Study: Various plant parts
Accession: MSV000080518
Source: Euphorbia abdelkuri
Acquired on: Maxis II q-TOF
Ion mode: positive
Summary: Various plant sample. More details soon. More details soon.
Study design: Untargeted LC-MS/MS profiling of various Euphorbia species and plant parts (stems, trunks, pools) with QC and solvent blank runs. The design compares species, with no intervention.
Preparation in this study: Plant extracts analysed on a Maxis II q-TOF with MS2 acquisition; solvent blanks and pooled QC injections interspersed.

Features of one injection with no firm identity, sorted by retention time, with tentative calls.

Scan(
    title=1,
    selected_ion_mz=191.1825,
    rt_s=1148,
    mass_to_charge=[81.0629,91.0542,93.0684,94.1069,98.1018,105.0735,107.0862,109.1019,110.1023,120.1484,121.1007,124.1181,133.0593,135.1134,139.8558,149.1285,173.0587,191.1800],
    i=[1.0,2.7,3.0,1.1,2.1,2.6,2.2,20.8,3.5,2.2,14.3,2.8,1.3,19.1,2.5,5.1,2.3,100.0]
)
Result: Not annotated.

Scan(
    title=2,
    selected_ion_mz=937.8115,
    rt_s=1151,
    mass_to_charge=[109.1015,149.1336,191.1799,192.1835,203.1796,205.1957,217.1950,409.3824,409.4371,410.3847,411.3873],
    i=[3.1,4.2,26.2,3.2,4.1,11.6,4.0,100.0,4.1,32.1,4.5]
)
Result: Ion formula probably C64H105O4+.
Annotated peaks: 409.4371 C28H57O+ | 409.3824 C30H49+ | 217.1950 C16H25+ | 205.1957 C15H25+ | 203.1796 C15H23+ | 191.1799 C14H23+ | 149.1336 C11H17+
Structure candidates for C32H52O2 [2M+H]+, most likely first: 9% CC(=O)OC1CCC2(C)C(CCC3(C)C2CC=C2C4C(C)C(C)CCC4(C)CCC23C)C1(C)C | 6% beta-amyrin acetate, CC(=O)OC1CCC2(C)C(CCC3(C)C2CC=C2C4CC(C)(C)CCC4(C)CCC23C)C1(C)C | 85% none of these

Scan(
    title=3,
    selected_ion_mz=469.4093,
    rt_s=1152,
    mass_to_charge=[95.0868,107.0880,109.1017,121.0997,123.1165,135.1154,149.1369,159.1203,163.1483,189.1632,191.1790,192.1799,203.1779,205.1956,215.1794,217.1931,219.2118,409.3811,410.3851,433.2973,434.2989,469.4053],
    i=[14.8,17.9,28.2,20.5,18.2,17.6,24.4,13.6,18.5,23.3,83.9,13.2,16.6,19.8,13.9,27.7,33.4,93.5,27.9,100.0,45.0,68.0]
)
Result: C32H53O2+; most likely C32H52O2 as [M+H]+. No structure assigned. This scan alone may not settle the call.
Annotated peaks: 469.4053 C32H53O2+ (precursor) | 409.3811 C30H49+ loss of C2H4O2 | 219.2118 C16H27+ | 217.1931 C16H25+ | 215.1794 C16H23+ | 205.1956 C15H25+ | 203.1779 C15H23+ | 191.1790 C14H23+ | 189.1632 C14H21+ | 163.1483 C12H19+ | 135.1154 C10H15+ | 123.1165 C9H15+ | 121.0997 C9H13+ | 109.1017 C8H13+ | 95.0868 C7H11+
Structure candidates for C32H52O2 [M+H]+, most likely first: 6% beta-amyrin acetate, CC(=O)OC1CCC2(C)C(CCC3(C)C2CC=C2C4CC(C)(C)CCC4(C)CCC23C)C1(C)C | 6% CC(=O)OC1CCC2(C)C(CCC3(C)C2CC=C2C4C(C)C(C)CCC4(C)CCC23C)C1(C)C | 88% none of these

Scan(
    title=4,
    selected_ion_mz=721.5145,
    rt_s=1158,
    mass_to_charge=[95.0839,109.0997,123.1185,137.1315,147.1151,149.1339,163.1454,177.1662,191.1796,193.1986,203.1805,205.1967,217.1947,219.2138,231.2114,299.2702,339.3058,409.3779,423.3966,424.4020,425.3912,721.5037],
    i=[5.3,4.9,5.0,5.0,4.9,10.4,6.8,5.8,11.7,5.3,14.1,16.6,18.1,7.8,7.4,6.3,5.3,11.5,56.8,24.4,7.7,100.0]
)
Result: Small ions: 149.1339 C11H17+.

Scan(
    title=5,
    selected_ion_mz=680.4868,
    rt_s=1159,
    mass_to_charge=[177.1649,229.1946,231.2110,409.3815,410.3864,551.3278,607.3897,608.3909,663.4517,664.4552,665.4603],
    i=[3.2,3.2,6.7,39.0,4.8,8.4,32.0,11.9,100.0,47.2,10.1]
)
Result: Candidate ion formulas, none certain: C35H71NO9P+, score 0.21.

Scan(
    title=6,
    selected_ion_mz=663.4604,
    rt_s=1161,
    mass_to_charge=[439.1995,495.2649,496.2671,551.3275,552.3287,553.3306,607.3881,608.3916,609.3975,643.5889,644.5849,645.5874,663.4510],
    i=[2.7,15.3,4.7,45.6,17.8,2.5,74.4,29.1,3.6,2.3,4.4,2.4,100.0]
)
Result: [M+H]+ of C42H63O4P; best candidate, uncertain: Tris(2,4-di-tert-butylphenyl)phosphate, CC(C)(C)c1ccc(OP(=O)(Oc2ccc(C(C)(C)C)cc2C(C)(C)C)Oc2ccc(C(C)(C)C)cc2C(C)(C)C)c(C(C)(C)C)c1. This scan alone may not settle the call.
Annotated peaks: 663.4510 C42H64O4P+ (precursor) | 607.3881 C38H56O4P+ loss of C4H8 | 551.3275 C34H48O4P+ | 495.2649 C30H40O4P+
Structure candidates for C42H63O4P [M+H]+, most likely first: 64% Tris(2,4-di-tert-butylphenyl)phosphate, CC(C)(C)c1ccc(OP(=O)(Oc2ccc(C(C)(C)C)cc2C(C)(C)C)Oc2ccc(C(C)(C)C)cc2C(C)(C)C)c(C(C)(C)C)c1 | 36% none of these

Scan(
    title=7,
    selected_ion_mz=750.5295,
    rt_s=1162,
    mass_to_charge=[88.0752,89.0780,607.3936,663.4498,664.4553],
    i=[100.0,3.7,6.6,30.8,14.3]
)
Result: Small ions: 88.0752 C4H10NO+. Candidate ion formulas, none certain: C39H77NO10P+, score 0.30.

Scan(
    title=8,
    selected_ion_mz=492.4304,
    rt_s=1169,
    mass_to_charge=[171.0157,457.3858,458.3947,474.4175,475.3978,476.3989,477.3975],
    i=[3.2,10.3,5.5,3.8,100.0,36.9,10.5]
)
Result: Candidate ion formulas, none certain: C27H58NO6+, score 0.34.
